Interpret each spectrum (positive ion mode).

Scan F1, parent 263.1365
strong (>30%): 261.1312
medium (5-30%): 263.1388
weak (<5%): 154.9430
Ion formula probably C12H20N2NaO3+. Another ion of the same compound would help confirm this. Observed at 2.0 min.

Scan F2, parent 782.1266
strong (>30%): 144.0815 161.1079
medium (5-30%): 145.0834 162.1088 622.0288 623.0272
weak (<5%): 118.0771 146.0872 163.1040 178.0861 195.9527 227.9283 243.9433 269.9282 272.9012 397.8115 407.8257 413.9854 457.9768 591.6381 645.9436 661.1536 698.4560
Small ions: 161.1079 C10H13N2+, 144.0815 C10H10N+. Observed at 2.1 min.

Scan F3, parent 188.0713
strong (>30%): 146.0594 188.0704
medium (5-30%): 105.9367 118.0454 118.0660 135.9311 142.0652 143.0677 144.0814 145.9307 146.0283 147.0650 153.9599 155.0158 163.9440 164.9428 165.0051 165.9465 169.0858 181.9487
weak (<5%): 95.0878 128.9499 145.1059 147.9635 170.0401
Ion formula C11H10NO2+; adduct and structure open. Observed at 1.8 min.

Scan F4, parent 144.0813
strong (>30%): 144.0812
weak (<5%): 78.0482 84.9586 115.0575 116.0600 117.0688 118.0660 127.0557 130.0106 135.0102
Ion formula probably C10H10N+. Observed at 2.1 min.

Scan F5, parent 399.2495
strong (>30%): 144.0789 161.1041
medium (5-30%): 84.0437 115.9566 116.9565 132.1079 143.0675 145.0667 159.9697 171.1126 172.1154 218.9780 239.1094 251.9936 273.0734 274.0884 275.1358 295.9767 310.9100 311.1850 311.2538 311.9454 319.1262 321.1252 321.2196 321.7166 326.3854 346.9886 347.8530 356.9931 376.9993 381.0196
No confident match or formula. Observed at 2.1 min.

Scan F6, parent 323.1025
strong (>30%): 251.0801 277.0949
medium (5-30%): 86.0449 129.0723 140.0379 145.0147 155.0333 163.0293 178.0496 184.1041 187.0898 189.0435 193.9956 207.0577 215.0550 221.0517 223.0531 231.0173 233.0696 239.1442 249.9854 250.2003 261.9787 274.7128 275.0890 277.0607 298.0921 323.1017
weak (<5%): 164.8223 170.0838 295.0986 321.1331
Ion formula probably C18H15N2O4+. A better scan would help confirm this. Observed at 2.0 min.

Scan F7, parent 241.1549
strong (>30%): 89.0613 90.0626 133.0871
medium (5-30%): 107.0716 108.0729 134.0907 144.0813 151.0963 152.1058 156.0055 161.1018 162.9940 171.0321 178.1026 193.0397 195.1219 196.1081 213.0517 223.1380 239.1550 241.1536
Ion formula probably C12H21N2O3+. A better scan would help confirm this. Some main peaks are unassigned, so the spectrum may be mixed. Observed at 2.1 min.

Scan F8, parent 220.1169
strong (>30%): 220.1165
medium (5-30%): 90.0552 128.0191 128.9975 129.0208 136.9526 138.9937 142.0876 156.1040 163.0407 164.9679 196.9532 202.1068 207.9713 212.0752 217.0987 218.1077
Neutral losses: H2O to 202.1068. Small ions: 90.0552 C3H8NO2+. Observed at 1.2 min.

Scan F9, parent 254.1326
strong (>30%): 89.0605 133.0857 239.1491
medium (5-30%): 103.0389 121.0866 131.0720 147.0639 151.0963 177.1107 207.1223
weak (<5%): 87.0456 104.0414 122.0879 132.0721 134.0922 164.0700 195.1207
Not annotated. Observed at 2.0 min.

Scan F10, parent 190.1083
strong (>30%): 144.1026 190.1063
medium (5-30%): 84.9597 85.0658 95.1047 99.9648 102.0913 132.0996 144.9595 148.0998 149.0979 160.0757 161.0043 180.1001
Neutral losses: CH2O2 to 144.1026. Formula candidates: C8H16NO4+, score 0.82. Top candidate: [M+H]+ of C8H15NO4. If C8H16NO4+: main product ions: 144.1026 C7H14NO2+, 102.0913 C5H12NO+, 85.0658 C5H9O+. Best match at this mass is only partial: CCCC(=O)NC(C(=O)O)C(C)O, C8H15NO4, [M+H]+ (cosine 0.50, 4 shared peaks). Observed at 0.7 min.

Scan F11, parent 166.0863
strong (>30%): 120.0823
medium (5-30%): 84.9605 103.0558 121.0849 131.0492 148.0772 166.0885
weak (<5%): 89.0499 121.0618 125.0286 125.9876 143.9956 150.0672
[M+H]+ of C9H11NO2, probably Phenylalanine, NC(Cc1ccccc1)C(=O)O. A better scan would help confirm this. Observed at 0.7 min.
Possible structures for C9H11NO2 [M+H]+ (probability): Phenylalanine, NC(Cc1ccccc1)C(=O)O (79%) | not listed (21%)
Assigned peaks: m/z 120.0823 C8H10N+ phenylalanine immonium | m/z 131.0492 C9H7O+ (H2O + NH3 lost) | m/z 148.0772 C9H10NO+ (H2O lost) | m/z 166.0885 C9H12NO2+ precursor

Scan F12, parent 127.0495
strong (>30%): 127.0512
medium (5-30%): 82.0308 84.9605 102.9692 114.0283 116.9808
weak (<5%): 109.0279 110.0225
Ion formula probably C5H7N2O2+. A better scan would help confirm this. Observed at 0.6 min.

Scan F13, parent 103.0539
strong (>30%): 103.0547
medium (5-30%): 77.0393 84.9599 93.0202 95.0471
Ion formula C8H7+; adduct and structure open. Observed at 0.9 min.

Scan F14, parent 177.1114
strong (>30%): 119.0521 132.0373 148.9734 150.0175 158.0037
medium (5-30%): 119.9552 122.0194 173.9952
Ion formula probably C8H17O4+. A better scan would help confirm this. Some main peaks are unassigned, so the spectrum may be mixed. Observed at 1.3 min.

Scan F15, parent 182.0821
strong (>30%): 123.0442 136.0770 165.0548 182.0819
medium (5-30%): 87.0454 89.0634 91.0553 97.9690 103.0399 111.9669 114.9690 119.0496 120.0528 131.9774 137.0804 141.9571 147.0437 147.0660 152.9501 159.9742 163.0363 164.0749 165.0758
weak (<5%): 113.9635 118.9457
Neutral losses: NH3 to 165.0548, CH2O2 to 136.0770. Formula candidates: C9H12NO3+, score 0.93. Top candidate: [M+H]+ of C9H11NO3. If C9H12NO3+: assigned ions: 165.0548 C9H9O3+, 147.0437 C9H7O2+, 136.0770 C8H10NO+, 123.0442 C7H7O2+, 119.0496 C8H7O+, 103.0399 C4H7O3+, 91.0553 C7H7+, 87.0454 C4H7O2+. Observed at 0.5 min.

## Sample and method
Sample origin: Homo sapiens
Instrument: maXis impact HD
Preparation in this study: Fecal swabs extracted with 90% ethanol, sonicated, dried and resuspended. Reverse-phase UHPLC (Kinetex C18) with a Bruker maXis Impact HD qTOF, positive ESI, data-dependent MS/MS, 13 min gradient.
Extract: 90% ethanol-water
Material: stool (fecal swab)
Method: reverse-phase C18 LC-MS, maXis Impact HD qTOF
Title: American Gut Phase 1 - Metabolomics
Accession: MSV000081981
